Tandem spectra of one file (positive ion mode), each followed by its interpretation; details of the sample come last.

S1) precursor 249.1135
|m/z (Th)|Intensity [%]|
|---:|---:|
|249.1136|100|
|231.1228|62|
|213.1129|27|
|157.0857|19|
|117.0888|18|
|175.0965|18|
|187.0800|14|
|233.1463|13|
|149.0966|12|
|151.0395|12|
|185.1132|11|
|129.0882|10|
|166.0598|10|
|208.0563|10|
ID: Best ion formula, uncertain: C14H17O4+. A better scan would help confirm this. It comes off at 3.1 min.

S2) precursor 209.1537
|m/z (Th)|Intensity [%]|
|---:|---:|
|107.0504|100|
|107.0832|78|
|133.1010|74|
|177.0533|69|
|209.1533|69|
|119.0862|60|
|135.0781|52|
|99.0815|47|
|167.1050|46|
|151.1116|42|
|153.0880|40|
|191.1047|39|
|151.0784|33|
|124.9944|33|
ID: Ion formula C13H21O2+; adduct and structure open. Some main peaks are unassigned, so the spectrum may be mixed. It comes off at 3.0 min.

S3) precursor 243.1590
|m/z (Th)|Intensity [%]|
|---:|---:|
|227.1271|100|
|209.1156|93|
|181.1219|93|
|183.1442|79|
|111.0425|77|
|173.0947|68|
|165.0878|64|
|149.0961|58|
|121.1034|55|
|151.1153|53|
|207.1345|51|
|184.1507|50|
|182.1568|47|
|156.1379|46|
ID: Best ion formula, uncertain: C13H23O4+. Some main peaks are unassigned, so the spectrum may be mixed. It comes off at 3.5 min.

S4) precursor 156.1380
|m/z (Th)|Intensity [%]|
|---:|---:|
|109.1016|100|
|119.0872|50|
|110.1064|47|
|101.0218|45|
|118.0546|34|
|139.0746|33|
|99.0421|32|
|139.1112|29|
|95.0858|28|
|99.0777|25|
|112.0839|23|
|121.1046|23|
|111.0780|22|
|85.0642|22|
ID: Best ion formula, uncertain: C9H18NO+. Some main peaks are unassigned, so the spectrum may be mixed. It comes off at 3.6 min.

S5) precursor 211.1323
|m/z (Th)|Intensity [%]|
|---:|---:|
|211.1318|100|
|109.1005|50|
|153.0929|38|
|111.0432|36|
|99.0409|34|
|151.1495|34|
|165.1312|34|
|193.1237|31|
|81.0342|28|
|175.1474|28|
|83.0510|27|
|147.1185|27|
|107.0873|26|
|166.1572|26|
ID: Ion formula C12H19O3+; adduct and structure open. Some main peaks are unassigned, so the spectrum may be mixed. It comes off at 4.8 min.

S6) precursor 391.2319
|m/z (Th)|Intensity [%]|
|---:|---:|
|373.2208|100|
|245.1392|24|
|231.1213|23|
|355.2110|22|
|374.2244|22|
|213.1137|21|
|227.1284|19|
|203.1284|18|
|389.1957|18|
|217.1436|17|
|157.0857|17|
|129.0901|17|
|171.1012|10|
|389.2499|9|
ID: Best ion formula, uncertain: C19H35O8+. It comes off at 4.2 min.
Peak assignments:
  129.0901: C7H13O2+
  157.0857: C8H13O3+
  171.1012: C9H15O3+
  203.1284: C10H19O4+
  213.1137: C11H17O4+
  217.1436: C11H21O4+
  227.1284: C12H19O4+
  231.1213: C11H19O5+
  245.1392: C12H21O5+
  355.2110: C19H31O6+ (loss of 2 H2O)
  373.2208: C19H33O7+ (loss of H2O)

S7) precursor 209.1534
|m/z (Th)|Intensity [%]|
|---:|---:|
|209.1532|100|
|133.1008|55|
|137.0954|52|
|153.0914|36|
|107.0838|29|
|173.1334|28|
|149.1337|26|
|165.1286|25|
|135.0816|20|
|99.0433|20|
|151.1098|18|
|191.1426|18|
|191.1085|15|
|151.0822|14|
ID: Ion formula C13H21O2+; adduct and structure open. It comes off at 3.7 min.

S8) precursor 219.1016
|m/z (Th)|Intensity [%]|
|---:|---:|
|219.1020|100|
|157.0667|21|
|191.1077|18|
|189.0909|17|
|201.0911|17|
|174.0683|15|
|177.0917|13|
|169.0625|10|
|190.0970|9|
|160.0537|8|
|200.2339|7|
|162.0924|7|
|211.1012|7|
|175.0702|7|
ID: Ion formula C13H15O3+; adduct and structure open. It comes off at 3.2 min.

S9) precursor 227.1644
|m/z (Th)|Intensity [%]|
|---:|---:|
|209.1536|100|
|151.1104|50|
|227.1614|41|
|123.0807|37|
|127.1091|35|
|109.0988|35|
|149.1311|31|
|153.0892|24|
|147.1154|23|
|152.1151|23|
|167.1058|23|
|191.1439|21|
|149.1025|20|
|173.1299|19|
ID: Ion formula C13H23O3+; adduct and structure open. It comes off at 3.0 min.

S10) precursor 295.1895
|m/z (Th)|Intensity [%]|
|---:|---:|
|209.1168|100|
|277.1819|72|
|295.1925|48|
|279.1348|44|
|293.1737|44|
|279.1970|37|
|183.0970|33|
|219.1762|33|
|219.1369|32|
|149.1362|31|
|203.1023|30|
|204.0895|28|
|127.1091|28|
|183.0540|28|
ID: Best ion formula, uncertain: C17H27O4+. Some main peaks are unassigned, so the spectrum may be mixed. It comes off at 4.2 min.

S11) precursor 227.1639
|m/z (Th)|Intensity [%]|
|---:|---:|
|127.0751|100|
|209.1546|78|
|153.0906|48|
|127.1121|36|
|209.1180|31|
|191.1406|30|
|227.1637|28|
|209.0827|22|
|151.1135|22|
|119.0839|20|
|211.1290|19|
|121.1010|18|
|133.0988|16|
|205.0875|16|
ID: Best ion formula, uncertain: C13H23O3+. It comes off at 3.8 min.

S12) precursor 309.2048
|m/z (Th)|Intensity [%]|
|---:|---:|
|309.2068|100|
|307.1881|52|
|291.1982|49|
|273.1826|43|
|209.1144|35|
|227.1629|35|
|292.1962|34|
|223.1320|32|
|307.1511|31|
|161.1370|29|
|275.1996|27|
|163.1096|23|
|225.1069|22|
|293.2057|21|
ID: Best ion formula, uncertain: C18H29O4+. A better scan would help confirm this. It comes off at 4.3 min.

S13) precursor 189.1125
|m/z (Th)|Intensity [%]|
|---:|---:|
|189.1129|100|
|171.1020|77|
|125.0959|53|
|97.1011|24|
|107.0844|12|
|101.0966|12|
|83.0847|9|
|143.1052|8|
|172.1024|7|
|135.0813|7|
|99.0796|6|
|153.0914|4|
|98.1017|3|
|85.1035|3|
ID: [M+H]+ of C9H16O4; best candidate, uncertain: Azelaic acid, O=C(O)CCCCCCCC(=O)O. Class: Fatty Acyls. Confidence 0.66. It comes off at 3.4 min.
Chance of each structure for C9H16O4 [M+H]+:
  Azelaic acid, O=C(O)CCCCCCCC(=O)O (66%)
  something else (34%)
Peak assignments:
  83.0847: C6H11+
  97.1011: C7H13+ (loss of C2H4O4)
  99.0796: C6H11O+ (loss of C3H6O3)
  101.0966: C6H13O+ (loss of C3H4O3)
  107.0844: C8H11+ (loss of CH6O4)
  125.0959: C8H13O+ (loss of CH2O2 + H2O)
  135.0813: C9H11O+ (loss of 3 H2O)
  153.0914: C9H13O2+ (loss of 2 H2O)
  171.1020: C9H15O3+ (loss of H2O)
  189.1129: C9H17O4+ (precursor)

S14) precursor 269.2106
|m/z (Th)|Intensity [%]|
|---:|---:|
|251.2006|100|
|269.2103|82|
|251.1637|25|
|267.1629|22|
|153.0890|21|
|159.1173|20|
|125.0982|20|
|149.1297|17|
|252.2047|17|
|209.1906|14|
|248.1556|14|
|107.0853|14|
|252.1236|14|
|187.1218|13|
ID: Best ion formula, uncertain: C16H29O3+. Some main peaks are unassigned, so the spectrum may be mixed. It comes off at 4.9 min.

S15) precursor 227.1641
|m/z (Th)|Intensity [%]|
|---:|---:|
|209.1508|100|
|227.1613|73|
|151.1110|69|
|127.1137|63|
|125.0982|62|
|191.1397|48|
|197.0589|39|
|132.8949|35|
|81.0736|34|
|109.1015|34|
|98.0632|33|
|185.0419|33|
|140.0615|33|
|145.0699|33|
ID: Best ion formula, uncertain: C13H23O3+. Some main peaks are unassigned, so the spectrum may be mixed. It comes off at 4.6 min.

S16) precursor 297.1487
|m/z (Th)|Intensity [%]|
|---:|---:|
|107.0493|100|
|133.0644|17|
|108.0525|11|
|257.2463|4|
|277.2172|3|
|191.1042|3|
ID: Ion formula C19H21O3+; adduct and structure open. A better scan would help confirm this. Confidence 0.91. It comes off at 4.7 min.
Peak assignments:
  107.0493: C7H7O+
  133.0644: C9H9O+

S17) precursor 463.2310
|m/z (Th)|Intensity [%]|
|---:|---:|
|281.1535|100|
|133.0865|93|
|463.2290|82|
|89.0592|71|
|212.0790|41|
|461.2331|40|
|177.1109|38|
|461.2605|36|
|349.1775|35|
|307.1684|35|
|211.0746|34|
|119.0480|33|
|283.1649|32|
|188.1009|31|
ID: Ion formula C25H35O8+; adduct and structure open. A better scan would help confirm this. It comes off at 3.9 min.

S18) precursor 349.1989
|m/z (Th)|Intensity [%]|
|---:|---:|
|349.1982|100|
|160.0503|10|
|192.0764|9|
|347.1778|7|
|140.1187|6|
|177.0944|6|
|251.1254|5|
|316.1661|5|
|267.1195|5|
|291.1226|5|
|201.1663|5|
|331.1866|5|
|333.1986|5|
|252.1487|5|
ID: Best ion formula, uncertain: C18H30NaO5+. This ion alone may not settle the call. It comes off at 4.3 min.

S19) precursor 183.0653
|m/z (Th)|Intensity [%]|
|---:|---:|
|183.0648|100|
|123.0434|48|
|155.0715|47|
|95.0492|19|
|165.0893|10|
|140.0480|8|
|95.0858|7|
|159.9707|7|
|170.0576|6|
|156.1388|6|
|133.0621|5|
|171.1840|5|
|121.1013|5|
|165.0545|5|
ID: [M+H]+ of C9H10O4; a weak lead is Syringaldehyde, COc1cc(C=O)cc(OC)c1O or something close to it. Confidence 0.52. It comes off at 3.1 min.
Chance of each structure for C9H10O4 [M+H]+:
  Syringaldehyde, COc1cc(C=O)cc(OC)c1O (32%)
  2-hydroxy-4,6-dimethoxybenzaldehyde, COc1cc(O)c(C=O)c(OC)c1 (9%)
  2-hydroxy-3,4-dimethoxybenzaldehyde, COc1ccc(C=O)c(O)c1OC (7%)
  something else (52%)
Peak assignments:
  95.0492: C6H7O+ (loss of C3H4O3)
  95.0858: C7H11+ (loss of C2O4)
  123.0434: C7H7O2+ (loss of C2H4O2)
  140.0480: C7H8O3+•
  165.0545: C9H9O3+ (loss of H2O)
  170.0576: C8H10O4+•
  183.0648: C9H11O4+ (precursor)

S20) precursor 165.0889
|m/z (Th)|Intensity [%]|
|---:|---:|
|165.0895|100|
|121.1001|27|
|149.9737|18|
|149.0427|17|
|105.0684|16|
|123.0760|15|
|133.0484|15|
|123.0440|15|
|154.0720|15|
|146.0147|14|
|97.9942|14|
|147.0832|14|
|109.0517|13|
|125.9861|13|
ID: Ion formula C8H14NaO2+; adduct and structure open. This ion alone may not settle the call. Some main peaks are unassigned, so the spectrum may be mixed. It comes off at 3.0 min.

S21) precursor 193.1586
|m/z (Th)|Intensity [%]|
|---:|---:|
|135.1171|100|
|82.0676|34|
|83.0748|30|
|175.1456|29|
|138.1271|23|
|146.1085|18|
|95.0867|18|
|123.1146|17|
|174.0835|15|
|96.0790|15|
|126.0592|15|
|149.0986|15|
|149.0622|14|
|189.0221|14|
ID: Best ion formula, uncertain: C13H21O+. Some main peaks are unassigned, so the spectrum may be mixed. It comes off at 5.0 min.

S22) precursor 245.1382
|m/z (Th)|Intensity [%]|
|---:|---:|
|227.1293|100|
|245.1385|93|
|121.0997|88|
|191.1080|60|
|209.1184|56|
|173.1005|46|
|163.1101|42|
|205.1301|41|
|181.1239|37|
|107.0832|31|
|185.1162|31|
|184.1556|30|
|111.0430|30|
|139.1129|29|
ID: Best ion formula, uncertain: C12H21O5+. It comes off at 3.5 min.

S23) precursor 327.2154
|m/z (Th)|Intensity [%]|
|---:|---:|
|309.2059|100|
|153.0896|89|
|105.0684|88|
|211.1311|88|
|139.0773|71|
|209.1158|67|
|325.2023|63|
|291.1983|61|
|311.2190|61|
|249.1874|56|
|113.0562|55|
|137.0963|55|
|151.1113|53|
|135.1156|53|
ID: Best ion formula, uncertain: C18H31O5+. It comes off at 4.3 min.

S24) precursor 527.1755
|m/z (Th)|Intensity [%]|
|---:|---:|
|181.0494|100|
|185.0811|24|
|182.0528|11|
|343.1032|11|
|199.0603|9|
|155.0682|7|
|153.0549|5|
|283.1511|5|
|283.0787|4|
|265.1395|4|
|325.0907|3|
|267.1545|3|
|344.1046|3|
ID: [M+H]+ of C24H30O13; a weak lead is COc1cc(C(=O)OCC2OC(Oc3cc(OC)c(OC)c(OC)c3)C(O)C(O)C2O)cc(OC)c1O or something close to it. Class: Tannins. Confidence 0.52. It comes off at 3.5 min.
Chance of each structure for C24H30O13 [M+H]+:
  COc1cc(C(=O)OCC2OC(Oc3cc(OC)c(OC)c(OC)c3)C(O)C(O)C2O)cc(OC)c1O (12%)
  COc1cc(OC)c(OC2OC(COC(=O)c3cc(OC)c(O)c(OC)c3)C(O)C(O)C2O)c(OC)c1 (in silico) (4%)
  something else (84%)
Peak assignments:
  153.0549: C8H9O3+
  181.0494: C9H9O4+
  185.0811: C9H13O4+
  199.0603: C9H11O5+
  343.1032: C15H19O9+

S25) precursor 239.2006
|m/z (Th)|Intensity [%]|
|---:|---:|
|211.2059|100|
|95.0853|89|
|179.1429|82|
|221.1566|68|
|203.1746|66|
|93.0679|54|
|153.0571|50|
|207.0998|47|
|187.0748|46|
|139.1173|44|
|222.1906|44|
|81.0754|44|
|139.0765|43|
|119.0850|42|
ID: Ion formula C15H27O2+; adduct and structure open. Some main peaks are unassigned, so the spectrum may be mixed. It comes off at 5.2 min.

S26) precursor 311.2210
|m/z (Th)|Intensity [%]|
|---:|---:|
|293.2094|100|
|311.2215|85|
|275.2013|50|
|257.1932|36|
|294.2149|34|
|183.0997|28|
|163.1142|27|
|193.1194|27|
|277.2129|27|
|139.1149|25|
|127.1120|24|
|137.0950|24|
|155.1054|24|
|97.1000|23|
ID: Best ion formula, uncertain: C18H31O4+. Some main peaks are unassigned, so the spectrum may be mixed. It comes off at 4.7 min.

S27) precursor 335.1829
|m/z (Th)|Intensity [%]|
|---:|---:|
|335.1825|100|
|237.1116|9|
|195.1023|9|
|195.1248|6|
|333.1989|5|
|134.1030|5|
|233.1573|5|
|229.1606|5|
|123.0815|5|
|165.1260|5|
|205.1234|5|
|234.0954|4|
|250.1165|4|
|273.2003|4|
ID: Best ion formula, uncertain: C19H27O5+. The call may need more than this one scan. It comes off at 4.1 min.

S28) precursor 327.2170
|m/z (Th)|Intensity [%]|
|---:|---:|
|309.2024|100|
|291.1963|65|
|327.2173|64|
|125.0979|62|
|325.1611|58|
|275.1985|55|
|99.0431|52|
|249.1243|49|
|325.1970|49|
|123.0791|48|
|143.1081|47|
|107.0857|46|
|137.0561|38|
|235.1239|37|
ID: Best ion formula, uncertain: C18H31O5+. A better scan would help confirm this. Some main peaks are unassigned, so the spectrum may be mixed. It comes off at 3.6 min.

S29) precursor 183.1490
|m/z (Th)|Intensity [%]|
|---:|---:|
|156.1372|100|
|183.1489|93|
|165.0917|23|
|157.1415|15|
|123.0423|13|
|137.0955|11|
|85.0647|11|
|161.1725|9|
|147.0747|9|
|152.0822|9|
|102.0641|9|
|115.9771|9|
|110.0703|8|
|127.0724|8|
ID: Best ion formula, uncertain: C10H19N2O+. A better scan would help confirm this. Confidence 0.73. It comes off at 4.0 min.
Peak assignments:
  85.0647: C5H9O+ (loss of C5H10N2)
  137.0955: C9H13O+ (loss of CH6N2)
  156.1372: C9H18NO+ (loss of HCN)
  183.1489: C10H19N2O+ (precursor)

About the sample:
Source given for the study: environmental samples
Acquired on: maXis
Material: house surface swab
Setting: houses along an urbanization gradient, Amazon
Dataset: Amazon urbanization - housing analysis
Accession: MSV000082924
